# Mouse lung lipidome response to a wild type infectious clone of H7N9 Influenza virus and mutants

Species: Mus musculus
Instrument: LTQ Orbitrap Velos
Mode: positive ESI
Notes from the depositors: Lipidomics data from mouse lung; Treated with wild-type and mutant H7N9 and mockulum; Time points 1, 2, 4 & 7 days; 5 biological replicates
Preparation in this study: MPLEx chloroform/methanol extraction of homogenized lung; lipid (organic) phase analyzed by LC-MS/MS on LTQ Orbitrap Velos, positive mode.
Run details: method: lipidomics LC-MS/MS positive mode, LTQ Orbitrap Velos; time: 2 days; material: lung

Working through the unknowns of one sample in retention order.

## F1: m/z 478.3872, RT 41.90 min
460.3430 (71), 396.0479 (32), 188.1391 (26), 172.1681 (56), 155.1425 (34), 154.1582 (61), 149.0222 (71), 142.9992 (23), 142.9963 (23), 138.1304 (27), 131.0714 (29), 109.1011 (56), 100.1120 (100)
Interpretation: Best ion formula, uncertain: C29H52NO4+.
Peaks: 100.1120 C6H14N+; 109.1011 C8H13+; 149.0222 C8H5O3+; 154.1582 C10H20N+; 155.1425 C10H19O+; 172.1681 C10H22NO+

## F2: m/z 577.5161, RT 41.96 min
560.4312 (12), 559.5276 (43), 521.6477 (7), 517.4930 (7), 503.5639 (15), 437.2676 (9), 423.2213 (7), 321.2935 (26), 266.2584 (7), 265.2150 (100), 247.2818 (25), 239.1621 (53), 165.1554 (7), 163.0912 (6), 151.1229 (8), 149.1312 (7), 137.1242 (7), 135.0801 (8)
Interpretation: Best ion formula, uncertain: C37H69O4+.

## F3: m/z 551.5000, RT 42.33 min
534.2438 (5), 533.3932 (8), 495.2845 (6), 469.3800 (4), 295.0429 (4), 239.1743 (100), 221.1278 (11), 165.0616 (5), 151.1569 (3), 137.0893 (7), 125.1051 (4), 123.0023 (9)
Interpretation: The ion is C35H67O4+. This scan alone may not settle the call.

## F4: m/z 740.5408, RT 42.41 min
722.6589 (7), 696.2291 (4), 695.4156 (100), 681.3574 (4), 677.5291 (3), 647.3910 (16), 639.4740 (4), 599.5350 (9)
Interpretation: Best ion formula, uncertain: C38H79NO10P+. This ion alone may not settle the call. Much of the strong signal is not assigned to this ion.

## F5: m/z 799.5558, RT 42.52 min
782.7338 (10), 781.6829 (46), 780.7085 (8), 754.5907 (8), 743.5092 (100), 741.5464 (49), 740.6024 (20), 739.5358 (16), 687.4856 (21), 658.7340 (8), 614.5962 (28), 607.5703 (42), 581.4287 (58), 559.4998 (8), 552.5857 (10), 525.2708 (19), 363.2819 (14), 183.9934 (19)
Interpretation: Best ion formula, uncertain: C43H80N2O9P+. This ion alone may not settle the call.

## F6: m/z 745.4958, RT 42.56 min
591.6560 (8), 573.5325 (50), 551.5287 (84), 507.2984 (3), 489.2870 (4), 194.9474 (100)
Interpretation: Best ion formula, uncertain: C38H75NaO10P+. Likely class: Glycerophospholipids. This scan alone may not settle the call.
Peaks: 573.5325 C35H74O3P+ (loss of C3HNaO7)

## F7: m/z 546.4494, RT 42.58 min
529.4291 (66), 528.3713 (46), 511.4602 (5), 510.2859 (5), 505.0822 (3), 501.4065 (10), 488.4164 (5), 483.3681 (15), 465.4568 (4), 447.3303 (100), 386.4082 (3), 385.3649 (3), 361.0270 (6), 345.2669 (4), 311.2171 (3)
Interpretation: Best ion formula, uncertain: C34H60NO4+.

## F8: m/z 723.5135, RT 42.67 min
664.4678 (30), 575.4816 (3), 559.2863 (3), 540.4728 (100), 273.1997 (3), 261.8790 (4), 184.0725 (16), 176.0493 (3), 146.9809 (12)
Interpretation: Best ion formula, uncertain: C38H76O10P+. This ion alone may not settle the call.
Peaks: 184.0725 C9H12O4+•

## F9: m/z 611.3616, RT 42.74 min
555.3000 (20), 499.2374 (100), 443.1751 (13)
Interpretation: Best ion formula, uncertain: C40H52O3P+. Likely class: Benzene and substituted derivatives.
Peaks: 443.1751 C28H28O3P+ (loss of C12H24); 499.2374 C32H36O3P+ (loss of C8H16); 555.3000 C36H44O3P+ (loss of C4H8)
Candidates for C40H51O3P [M+H]+, with the chance of each: CC(C)(C)c1ccc(OP(Oc2ccc(-c3ccccc3)cc2)Oc2ccc(C(C)(C)C)cc2C(C)(C)C)c(C(C)(C)C)c1 (in silico) 0.10; not listed 0.90

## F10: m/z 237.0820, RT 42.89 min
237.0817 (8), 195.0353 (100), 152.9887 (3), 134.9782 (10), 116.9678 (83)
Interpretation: Likely calcium adduct ion: CaC8H21O3S+.

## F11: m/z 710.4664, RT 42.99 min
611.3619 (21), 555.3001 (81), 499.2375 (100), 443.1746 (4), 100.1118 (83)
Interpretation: Tentative formulas, best first: C35H68NO13+ 0.50. If C35H68NO13+: fragments: 611.3619 C29H55O13+, 555.3001 C25H47O13+, 499.2375 C21H39O13+, 443.1746 C17H31O13+. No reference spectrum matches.

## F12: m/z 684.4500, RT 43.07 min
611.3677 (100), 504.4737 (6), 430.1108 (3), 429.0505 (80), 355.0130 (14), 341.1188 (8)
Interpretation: Likely siloxane background ion. This scan alone may not settle the call.

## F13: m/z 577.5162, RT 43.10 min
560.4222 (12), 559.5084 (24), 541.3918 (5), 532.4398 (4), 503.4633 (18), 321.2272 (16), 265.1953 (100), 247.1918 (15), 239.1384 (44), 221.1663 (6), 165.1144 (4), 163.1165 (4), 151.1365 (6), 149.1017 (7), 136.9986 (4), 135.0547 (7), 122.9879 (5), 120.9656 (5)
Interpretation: Best ion formula, uncertain: C37H69O4+.
Peaks: 265.1953 C20H25+; 559.5084 C37H67O3+ (loss of H2O)

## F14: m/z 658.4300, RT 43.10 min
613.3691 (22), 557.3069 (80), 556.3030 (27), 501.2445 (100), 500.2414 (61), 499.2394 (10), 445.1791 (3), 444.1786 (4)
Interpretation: Tentative formulas, best first: C38H60NO8+ 0.24. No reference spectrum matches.

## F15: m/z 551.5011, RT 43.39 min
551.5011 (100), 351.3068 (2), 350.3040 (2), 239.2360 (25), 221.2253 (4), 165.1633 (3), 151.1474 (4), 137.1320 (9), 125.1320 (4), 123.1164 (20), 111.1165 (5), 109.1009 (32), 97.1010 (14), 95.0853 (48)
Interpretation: The ion is C35H67O4+. Likely class: Glycerolipids.
Peaks: 95.0853 C7H11+; 97.1010 C7H13+; 109.1009 C8H13+; 111.1165 C8H15+; 123.1164 C9H15+; 125.1320 C9H17+; 137.1320 C10H17+; 151.1474 C11H19+; 165.1633 C12H21+; 221.2253 C16H29+; 239.2360 C16H31O+; 551.5011 C35H67O4+ (precursor)
